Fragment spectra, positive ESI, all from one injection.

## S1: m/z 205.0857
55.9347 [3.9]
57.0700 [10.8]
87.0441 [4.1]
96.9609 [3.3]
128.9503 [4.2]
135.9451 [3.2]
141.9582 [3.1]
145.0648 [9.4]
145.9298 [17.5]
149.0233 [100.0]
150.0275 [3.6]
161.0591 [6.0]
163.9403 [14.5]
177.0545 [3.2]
Tentatively Monobutyl phthalate, CCCCOC(=O)c1ccccc1C(=O)O or a related isomer (C12H14O4, [M+H-H2O]+). Retention time: 8.6 min.
Candidates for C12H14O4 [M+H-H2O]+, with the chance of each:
  Monobutyl phthalate, CCCCOC(=O)c1ccccc1C(=O)O (26%)
  something else (74%)
Fragment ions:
  57.0700 = C4H9+
  87.0441 = C4H7O2+
  145.0648 = C10H9O+ (C2H4O2 lost)
  149.0233 = C8H5O3+ (C4H8 lost)
  161.0591 = C10H9O2+ (C2H4O lost)

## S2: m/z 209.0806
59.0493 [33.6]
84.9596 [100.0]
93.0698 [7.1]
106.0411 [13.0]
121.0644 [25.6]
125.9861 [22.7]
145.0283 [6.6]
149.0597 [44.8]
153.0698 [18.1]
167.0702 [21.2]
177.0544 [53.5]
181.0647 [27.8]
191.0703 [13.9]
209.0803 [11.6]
The ion is C11H13O4+. Retention time: 8.9 min.
Candidates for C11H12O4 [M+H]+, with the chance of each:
  Sinapaldehyde, COc1cc(C=CC=O)cc(OC)c1O (19%)
  Methyl ferulate, COC(=O)C=Cc1ccc(O)c(OC)c1 (6%)
  something else (75%)
Fragment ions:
  59.0493 = C3H7O+
  93.0698 = C7H9+
  121.0644 = C8H9O+ (C3H4O3 lost)
  145.0283 = C9H5O2+ (C2H8O2 lost)
  149.0597 = C9H9O2+ (C2H4O2 lost)
  167.0702 = C9H11O3+ (C2H2O lost)
  177.0544 = C10H9O3+ (CH4O lost)
  191.0703 = C11H11O3+ (H2O lost)
  209.0803 = C11H13O4+ (precursor)

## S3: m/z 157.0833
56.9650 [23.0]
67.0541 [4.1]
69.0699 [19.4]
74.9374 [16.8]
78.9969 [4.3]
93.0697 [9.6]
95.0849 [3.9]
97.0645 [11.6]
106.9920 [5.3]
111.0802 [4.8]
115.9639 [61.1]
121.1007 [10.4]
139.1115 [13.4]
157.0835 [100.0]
Tentative composition C6H14NaO3+. This scan alone may not settle the call. Retention time: 8.8 min.

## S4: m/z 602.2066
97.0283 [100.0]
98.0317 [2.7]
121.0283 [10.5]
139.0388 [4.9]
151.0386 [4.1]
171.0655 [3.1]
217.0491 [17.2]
[M+NH4]+ of C26H32O15; probably Seguinoside F, COc1cc(C(=O)OCC2(O)COC(OC3C(Oc4ccc(O)cc4)OC(CO)C(O)C3O)C2O)cc(OC)c1O or a near isomer. Retention time: 8.5 min.
Fragment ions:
  97.0283 = C5H5O2+
  121.0283 = C7H5O2+
  139.0388 = C7H7O3+
  151.0386 = C8H7O3+
  217.0491 = C12H9O4+

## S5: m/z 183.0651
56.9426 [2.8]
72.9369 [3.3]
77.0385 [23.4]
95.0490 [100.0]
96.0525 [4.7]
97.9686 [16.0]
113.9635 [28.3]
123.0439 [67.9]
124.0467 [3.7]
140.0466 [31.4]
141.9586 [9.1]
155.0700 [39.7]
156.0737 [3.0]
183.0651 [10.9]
Likely Syringaldehyde, COc1cc(C=O)cc(OC)c1O (C9H10O4, [M+H]+). Retention time: 8.6 min.
Candidates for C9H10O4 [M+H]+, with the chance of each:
  Syringaldehyde, COc1cc(C=O)cc(OC)c1O (79%)
  something else (21%)
Fragment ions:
  77.0385 = C6H5+ phenyl
  95.0490 = C6H7O+ (C3H4O3 lost)
  123.0439 = C7H7O2+ (C2H4O2 lost)
  155.0700 = C8H11O3+ (CO lost)
  183.0651 = C9H11O4+ (precursor)

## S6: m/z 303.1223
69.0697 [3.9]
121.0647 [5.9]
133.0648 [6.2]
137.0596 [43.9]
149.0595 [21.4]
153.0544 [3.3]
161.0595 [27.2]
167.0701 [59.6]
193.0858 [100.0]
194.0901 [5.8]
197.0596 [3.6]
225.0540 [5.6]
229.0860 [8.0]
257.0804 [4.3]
Ion C17H19O5+, likely [M+H]+ of C17H18O5; structure open. Retention time: 8.8 min.
Candidates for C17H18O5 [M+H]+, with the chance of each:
  COc1cc(C2COc3cc(O)ccc3C2)cc(O)c1OC (18%)
  COc1ccc(C2COc3cc(O)ccc3C2)c(OC)c1O (12%)
  3-(2-Hydroxy-3,4-dimethoxyphenyl)-7-chromanol, COc1ccc(C2COc3cc(O)ccc3C2)c(O)c1OC (10%)
  Sphaerosin, COc1c(O)ccc(C2COc3cc(O)ccc3C2)c1OC (5%)
  5'-Methoxyvestitol, COc1cc(O)c(C2COc3cc(O)ccc3C2)cc1OC (5%)
  something else (50%)
Fragment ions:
  121.0647 = C8H9O+
  133.0648 = C9H9O+
  137.0596 = C8H9O2+
  149.0595 = C9H9O2+
  161.0595 = C10H9O2+
  167.0701 = C9H11O3+
  193.0858 = C11H13O3+
  225.0540 = C14H9O3+ (C3H10O2 lost)
  229.0860 = C14H13O3+ (C3H6O2 lost)
  257.0804 = C15H13O4+ (C2H6O lost)

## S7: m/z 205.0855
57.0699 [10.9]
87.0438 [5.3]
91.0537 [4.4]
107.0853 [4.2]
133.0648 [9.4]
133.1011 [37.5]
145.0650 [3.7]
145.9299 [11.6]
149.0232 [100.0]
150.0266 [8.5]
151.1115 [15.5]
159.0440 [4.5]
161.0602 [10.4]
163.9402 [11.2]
Tentative composition C12H13O3+. Class: Benzene and substituted derivatives. Retention time: 8.9 min.
Candidates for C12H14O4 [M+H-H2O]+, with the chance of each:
  Monobutyl phthalate, CCCCOC(=O)c1ccccc1C(=O)O (24%)
  something else (76%)
Fragment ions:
  57.0699 = C4H9+
  87.0438 = C4H7O2+
  91.0537 = C7H7+
  107.0853 = C8H11+ (C4H2O3 lost)
  133.0648 = C9H9O+ (C3H4O2 lost)
  133.1011 = C10H13+ (C2O3 lost)
  149.0232 = C8H5O3+ (C4H8 lost)
  159.0440 = C10H7O2+ (C2H6O lost)
  161.0602 = C10H9O2+ (C2H4O lost)

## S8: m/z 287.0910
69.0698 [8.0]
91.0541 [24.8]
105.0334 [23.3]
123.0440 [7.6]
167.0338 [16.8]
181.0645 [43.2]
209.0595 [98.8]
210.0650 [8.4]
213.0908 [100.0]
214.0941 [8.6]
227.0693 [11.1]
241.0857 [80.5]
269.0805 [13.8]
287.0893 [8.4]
Tentatively 7-Hydroxy-6-methoxydihydroflavonol, COc1cc2c(cc1O)OC(c1ccccc1)C(O)C2=O or a related isomer (C16H14O5, [M+H]+). Retention time: 8.7 min.
Fragment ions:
  69.0698 = C5H9+
  91.0541 = C7H7+
  105.0334 = C7H5O+
  123.0440 = C7H7O2+
  167.0338 = C8H7O4+
  181.0645 = C13H9O+
  209.0595 = C14H9O2+ (C2H6O3 lost)
  213.0908 = C14H13O2+ (C2H2O3 lost)
  227.0693 = C14H11O3+ (C2H4O2 lost)
  241.0857 = C15H13O3+ (CH2O2 lost)
  269.0805 = C16H13O4+ (H2O lost)
  287.0893 = C16H15O5+ (precursor)

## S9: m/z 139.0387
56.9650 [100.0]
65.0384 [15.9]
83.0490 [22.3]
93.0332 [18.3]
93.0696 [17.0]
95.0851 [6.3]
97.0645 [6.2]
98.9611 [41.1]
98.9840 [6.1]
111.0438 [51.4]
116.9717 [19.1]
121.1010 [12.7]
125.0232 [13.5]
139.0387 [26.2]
The ion is C7H7O3+. Retention time: 8.7 min.

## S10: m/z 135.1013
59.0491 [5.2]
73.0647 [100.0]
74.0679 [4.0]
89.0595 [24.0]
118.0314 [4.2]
Likely 2-(2-Ethoxyethoxy)ethanol, CCOCCOCCO (C6H14O3, [M+H]+). Retention time: 8.8 min.
Candidates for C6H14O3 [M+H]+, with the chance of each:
  2-(2-Ethoxyethoxy)ethanol, CCOCCOCCO (80%)
  something else (20%)
Fragment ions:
  59.0491 = C3H7O+ (C3H8O2 lost)
  73.0647 = C4H9O+ (C2H6O2 lost)
  89.0595 = C4H9O2+ (C2H6O lost)

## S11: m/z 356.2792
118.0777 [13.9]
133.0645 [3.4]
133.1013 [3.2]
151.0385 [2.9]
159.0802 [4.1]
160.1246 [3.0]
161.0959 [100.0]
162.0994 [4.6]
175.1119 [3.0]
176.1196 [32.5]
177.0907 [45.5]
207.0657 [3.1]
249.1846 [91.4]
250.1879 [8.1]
Tentatively 1,4-bis(2-tert-butylperoxypropan-2-yl)benzene, CC(C)(C)OOC(C)(C)c1ccc(C(C)(C)OOC(C)(C)C)cc1 (C20H34O4, [M+NH4]+). Retention time: 8.7 min.
Candidates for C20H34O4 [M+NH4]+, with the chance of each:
  1,4-bis(2-tert-butylperoxypropan-2-yl)benzene, CC(C)(C)OOC(C)(C)c1ccc(C(C)(C)OOC(C)(C)C)cc1 (57%)
  something else (43%)
Fragment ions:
  159.0802 = C11H11O+
  161.0959 = C11H13O+
  177.0907 = C11H13O2+

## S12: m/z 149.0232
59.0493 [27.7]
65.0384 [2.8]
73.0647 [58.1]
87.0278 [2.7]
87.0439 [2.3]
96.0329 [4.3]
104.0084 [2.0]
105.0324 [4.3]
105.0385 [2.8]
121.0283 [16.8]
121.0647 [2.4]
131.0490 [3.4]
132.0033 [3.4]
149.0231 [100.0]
Tentative composition C8H5O3+. This scan alone may not settle the call. Retention time: 8.5 min.

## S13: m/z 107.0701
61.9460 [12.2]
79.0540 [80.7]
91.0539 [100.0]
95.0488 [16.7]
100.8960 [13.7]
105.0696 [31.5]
The ion is C4H11O3+. Retention time: 8.5 min.

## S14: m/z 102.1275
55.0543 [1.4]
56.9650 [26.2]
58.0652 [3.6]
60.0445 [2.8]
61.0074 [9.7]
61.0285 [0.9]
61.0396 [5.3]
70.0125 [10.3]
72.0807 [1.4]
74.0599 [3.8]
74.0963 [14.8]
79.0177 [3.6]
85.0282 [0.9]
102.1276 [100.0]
The ion is C6H16N+. Retention time: 8.8 min.

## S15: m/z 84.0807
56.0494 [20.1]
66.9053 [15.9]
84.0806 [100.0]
Ion C5H10N+, likely [M+H]+ of C5H9N; structure open. This scan alone may not settle the call. Retention time: 8.8 min.
Candidates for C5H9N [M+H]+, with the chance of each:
  Pentanenitrile, CCCCC#N (37%)
  2-Methylbutyronitrile, CCC(C)C#N (12%)
  2-ethyl-3-methyl-2H-azirine, CCC1N=C1C (9%)
  something else (42%)
Fragment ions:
  56.0494 = C3H6N+ (C2H4 lost)
  84.0806 = C5H10N+ (precursor)

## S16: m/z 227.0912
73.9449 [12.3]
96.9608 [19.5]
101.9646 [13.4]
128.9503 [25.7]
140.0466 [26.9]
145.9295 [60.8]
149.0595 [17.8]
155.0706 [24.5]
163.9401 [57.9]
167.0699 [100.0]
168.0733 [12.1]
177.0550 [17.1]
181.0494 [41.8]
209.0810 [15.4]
Ion C11H15O5+, likely [M+H]+ of C11H14O5; structure open. Retention time: 8.6 min.
Fragment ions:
  149.0595 = C9H9O2+ (C2H6O3 lost)
  155.0706 = C8H11O3+ (C3H4O2 lost)
  167.0699 = C9H11O3+ (C2H4O2 lost)
  177.0550 = C10H9O3+ (CH6O2 lost)
  181.0494 = C9H9O4+ (C2H6O lost)
  209.0810 = C11H13O4+ (H2O lost)

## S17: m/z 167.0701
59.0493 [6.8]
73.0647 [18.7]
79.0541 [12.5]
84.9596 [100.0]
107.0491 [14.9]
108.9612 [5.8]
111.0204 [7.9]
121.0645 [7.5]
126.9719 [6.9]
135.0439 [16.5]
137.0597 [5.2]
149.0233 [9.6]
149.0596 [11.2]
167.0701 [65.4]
Ion C9H11O3+, likely [M+H]+ of C9H10O3; structure open. Retention time: 8.6 min.

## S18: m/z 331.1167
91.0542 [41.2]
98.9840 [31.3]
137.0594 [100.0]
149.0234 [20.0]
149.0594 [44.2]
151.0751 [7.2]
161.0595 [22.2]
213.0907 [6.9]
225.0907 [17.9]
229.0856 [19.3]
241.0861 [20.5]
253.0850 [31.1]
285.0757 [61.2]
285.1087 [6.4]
Ion C18H19O6+, likely [M+H]+ of C18H18O6; structure open. Retention time: 8.7 min.
Fragment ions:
  91.0542 = C7H7+
  137.0594 = C8H9O2+
  149.0234 = C8H5O3+
  149.0594 = C9H9O2+
  151.0751 = C9H11O2+
  161.0595 = C10H9O2+
  213.0907 = C14H13O2+
  225.0907 = C15H13O2+
  229.0856 = C14H13O3+
  241.0861 = C15H13O3+ (C3H6O3 lost)
  253.0850 = C16H13O3+ (C2H6O3 lost)
  285.0757 = C16H13O5+ (C2H6O lost)
  285.1087 = C17H17O4+ (CH2O2 lost)

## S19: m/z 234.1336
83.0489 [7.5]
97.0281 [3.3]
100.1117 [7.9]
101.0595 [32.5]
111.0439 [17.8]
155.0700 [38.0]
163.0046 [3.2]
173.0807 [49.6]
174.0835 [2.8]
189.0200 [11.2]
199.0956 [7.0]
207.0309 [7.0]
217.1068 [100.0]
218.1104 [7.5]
Likely Lactone G (AA-DEG), O=C1CCCCC(=O)OCCOCCO1 (C10H16O5, [M+NH4]+). Retention time: 8.5 min.
Candidates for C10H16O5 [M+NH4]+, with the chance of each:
  Lactone G (AA-DEG), O=C1CCCCC(=O)OCCOCCO1 (83%)
  something else (17%)
Fragment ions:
  83.0489 = C5H7O+
  101.0595 = C5H9O2+
  111.0439 = C6H7O2+
  155.0700 = C8H11O3+ (C2H9NO2 lost)
  173.0807 = C8H13O4+ (C2H7NO lost)
  199.0956 = C10H15O4+ (H2O + NH3 lost)
  217.1068 = C10H17O5+ (NH3 lost)

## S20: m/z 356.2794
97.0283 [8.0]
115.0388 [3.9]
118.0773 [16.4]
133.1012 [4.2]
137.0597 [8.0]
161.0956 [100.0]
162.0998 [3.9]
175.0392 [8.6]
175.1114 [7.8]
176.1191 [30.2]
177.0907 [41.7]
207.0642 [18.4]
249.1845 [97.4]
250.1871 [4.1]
Tentatively 1,4-bis(2-tert-butylperoxypropan-2-yl)benzene, CC(C)(C)OOC(C)(C)c1ccc(C(C)(C)OOC(C)(C)C)cc1 (C20H34O4, [M+NH4]+). Retention time: 8.5 min.
Candidates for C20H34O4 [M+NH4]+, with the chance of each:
  1,4-bis(2-tert-butylperoxypropan-2-yl)benzene, CC(C)(C)OOC(C)(C)c1ccc(C(C)(C)OOC(C)(C)C)cc1 (56%)
  something else (44%)
Fragment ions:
  97.0283 = C5H5O2+
  133.1012 = C10H13+
  137.0597 = C8H9O2+
  161.0956 = C11H13O+
  175.1114 = C12H15O+
  177.0907 = C11H13O2+

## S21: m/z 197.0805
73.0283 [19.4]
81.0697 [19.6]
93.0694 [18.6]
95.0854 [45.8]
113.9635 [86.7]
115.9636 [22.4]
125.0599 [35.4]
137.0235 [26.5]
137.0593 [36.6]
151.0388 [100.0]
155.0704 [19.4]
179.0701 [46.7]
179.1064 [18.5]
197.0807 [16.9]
Tentatively beta-Hydroxypropiovanillone, COc1cc(C(=O)CCO)ccc1O (C10H12O4, [M+H]+). Retention time: 9.0 min.
Candidates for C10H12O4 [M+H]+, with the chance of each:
  beta-Hydroxypropiovanillone, COc1cc(C(=O)CCO)ccc1O (60%)
  2,4'-dihydroxy-3'-methoxypropiophenone, COc1cc(C(=O)C(C)O)ccc1O (3%)
  something else (37%)
Fragment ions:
  73.0283 = C3H5O2+
  81.0697 = C6H9+
  93.0694 = C7H9+
  95.0854 = C7H11+
  125.0599 = C7H9O2+ (C3H4O2 lost)
  137.0235 = C7H5O3+ (C3H8O lost)
  137.0593 = C8H9O2+ (C2H4O2 lost)
  151.0388 = C8H7O3+ (C2H6O lost)
  155.0704 = C8H11O3+ (C2H2O lost)
  179.0701 = C10H11O3+ (H2O lost)
  197.0807 = C10H13O4+ (precursor)

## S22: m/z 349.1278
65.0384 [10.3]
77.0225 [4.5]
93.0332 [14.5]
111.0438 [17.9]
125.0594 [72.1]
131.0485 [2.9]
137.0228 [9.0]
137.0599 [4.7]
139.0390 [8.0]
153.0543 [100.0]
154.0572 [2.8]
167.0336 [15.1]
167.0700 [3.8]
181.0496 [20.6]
Ion C18H21O7+, likely [M+H]+ of C18H20O7; structure open. Retention time: 8.7 min.
Candidates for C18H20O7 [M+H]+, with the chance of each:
  COc1cc(C(O)C(CO)Oc2ccc(C=O)cc2OC)ccc1O (16%)
  COc1cc(C2Oc3cc(CO)cc(OC)c3OC2CO)ccc1O (5%)
  something else (79%)
Fragment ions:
  65.0384 = C5H5+
  77.0225 = C2H5O3+
  93.0332 = C6H5O+
  111.0438 = C6H7O2+
  125.0594 = C7H9O2+
  137.0228 = C7H5O3+
  137.0599 = C8H9O2+
  139.0390 = C7H7O3+
  153.0543 = C8H9O3+
  167.0336 = C8H7O4+
  181.0496 = C9H9O4+

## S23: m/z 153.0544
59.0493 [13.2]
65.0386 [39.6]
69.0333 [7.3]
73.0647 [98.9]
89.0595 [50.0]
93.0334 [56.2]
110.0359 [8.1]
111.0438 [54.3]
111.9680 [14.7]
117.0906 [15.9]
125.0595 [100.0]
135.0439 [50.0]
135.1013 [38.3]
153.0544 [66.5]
Tentatively Vanillin, COc1cc(C=O)ccc1O or a related isomer (C8H8O3, [M+H]+). Retention time: 8.7 min.
Candidates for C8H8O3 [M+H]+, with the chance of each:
  Vanillin, COc1cc(C=O)ccc1O (11%)
  5-methoxy-6-oxocyclohexa-1,3-diene-1-carbaldehyde, COC1C=CC=C(C=O)C1=O (7%)
  something else (82%)
Fragment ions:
  65.0386 = C5H5+ (C3H4O3 lost)
  69.0333 = C4H5O+ (C4H4O2 lost)
  93.0334 = C6H5O+ (C2H4O2 lost)
  111.0438 = C6H7O2+ (C2H2O lost)
  125.0595 = C7H9O2+ (CO lost)
  135.0439 = C8H7O2+ (H2O lost)
  153.0544 = C8H9O3+ (precursor)

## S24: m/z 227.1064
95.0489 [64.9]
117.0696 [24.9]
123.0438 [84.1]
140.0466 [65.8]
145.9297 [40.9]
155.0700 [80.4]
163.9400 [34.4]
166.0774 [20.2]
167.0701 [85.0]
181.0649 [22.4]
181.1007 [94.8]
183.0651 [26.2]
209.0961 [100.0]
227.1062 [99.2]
Tentative composition C15H15O2+. Retention time: 8.8 min.
Fragment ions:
  95.0489 = C6H7O+
  117.0696 = C9H9+
  123.0438 = C7H7O2+
  181.0649 = C13H9O+ (C2H6O lost)
  181.1007 = C14H13+ (CH2O2 lost)
  209.0961 = C15H13O+ (H2O lost)
  227.1062 = C15H15O2+ (precursor)

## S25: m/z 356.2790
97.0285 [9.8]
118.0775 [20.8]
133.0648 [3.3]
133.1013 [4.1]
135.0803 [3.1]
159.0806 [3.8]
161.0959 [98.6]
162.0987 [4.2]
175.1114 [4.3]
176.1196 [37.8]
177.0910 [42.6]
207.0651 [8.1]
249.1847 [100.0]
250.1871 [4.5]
Tentative composition C20H38NO4+. Retention time: 8.9 min.
Fragment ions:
  97.0285 = C5H5O2+
  133.1013 = C10H13+
  161.0959 = C11H13O+
  175.1114 = C12H15O+
  177.0910 = C11H13O2+

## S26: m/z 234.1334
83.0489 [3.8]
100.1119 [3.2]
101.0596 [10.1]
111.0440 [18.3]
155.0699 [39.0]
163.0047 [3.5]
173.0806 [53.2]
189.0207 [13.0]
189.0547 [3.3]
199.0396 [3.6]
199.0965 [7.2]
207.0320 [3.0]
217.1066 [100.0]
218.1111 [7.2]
Likely Lactone G (AA-DEG), O=C1CCCCC(=O)OCCOCCO1 (C10H16O5, [M+NH4]+). Retention time: 8.7 min.
Candidates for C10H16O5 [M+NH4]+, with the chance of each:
  Lactone G (AA-DEG), O=C1CCCCC(=O)OCCOCCO1 (83%)
  something else (17%)
Fragment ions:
  101.0596 = C5H9O2+
  111.0440 = C6H7O2+
  155.0699 = C8H11O3+ (C2H9NO2 lost)
  173.0806 = C8H13O4+ (C2H7NO lost)
  199.0965 = C10H15O4+ (H2O + NH3 lost)
  217.1066 = C10H17O5+ (NH3 lost)

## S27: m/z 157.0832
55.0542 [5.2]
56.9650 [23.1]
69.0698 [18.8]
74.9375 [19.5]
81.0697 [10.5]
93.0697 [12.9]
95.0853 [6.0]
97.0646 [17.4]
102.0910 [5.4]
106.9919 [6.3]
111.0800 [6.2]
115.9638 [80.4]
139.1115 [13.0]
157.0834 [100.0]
Tentative composition C6H14NaO3+. This scan alone may not settle the call. Some main peaks are unassigned, so the spectrum may be mixed. Retention time: 9.0 min.

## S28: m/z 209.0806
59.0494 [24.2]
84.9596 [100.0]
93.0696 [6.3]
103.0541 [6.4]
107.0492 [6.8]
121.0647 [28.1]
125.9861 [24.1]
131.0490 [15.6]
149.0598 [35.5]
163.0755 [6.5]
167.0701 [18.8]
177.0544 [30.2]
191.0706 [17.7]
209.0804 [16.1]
The ion is C11H13O4+. Retention time: 8.6 min.
Candidates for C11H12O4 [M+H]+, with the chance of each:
  Sinapaldehyde, COc1cc(C=CC=O)cc(OC)c1O (19%)
  Methyl ferulate, COC(=O)C=Cc1ccc(O)c(OC)c1 (6%)
  something else (75%)
Fragment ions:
  59.0494 = C3H7O+
  93.0696 = C7H9+
  103.0541 = C8H7+
  107.0492 = C7H7O+
  121.0647 = C8H9O+ (C3H4O3 lost)
  131.0490 = C9H7O+ (C2H6O3 lost)
  149.0598 = C9H9O2+ (C2H4O2 lost)
  163.0755 = C10H11O2+ (CH2O2 lost)
  167.0701 = C9H11O3+ (C2H2O lost)
  177.0544 = C10H9O3+ (CH4O lost)
  191.0706 = C11H11O3+ (H2O lost)
  209.0804 = C11H13O4+ (precursor)

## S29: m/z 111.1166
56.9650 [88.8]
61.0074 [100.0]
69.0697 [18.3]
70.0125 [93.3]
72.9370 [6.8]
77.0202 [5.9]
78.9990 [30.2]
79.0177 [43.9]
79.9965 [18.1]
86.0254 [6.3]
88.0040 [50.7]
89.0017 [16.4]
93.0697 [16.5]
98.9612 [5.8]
Tentative composition C8H15+. The call may need more than this one scan. Some main peaks are unassigned, so the spectrum may be mixed. Retention time: 8.8 min.

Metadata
Organisms in the study include: Bacteria, Fungi
Mass spectrometer: Q Exactive Plus
Sample: material: wood shavings extract; extract: 50% methanol soak; method: reverse phase LC-MS/MS, Q Exactive Plus
Project: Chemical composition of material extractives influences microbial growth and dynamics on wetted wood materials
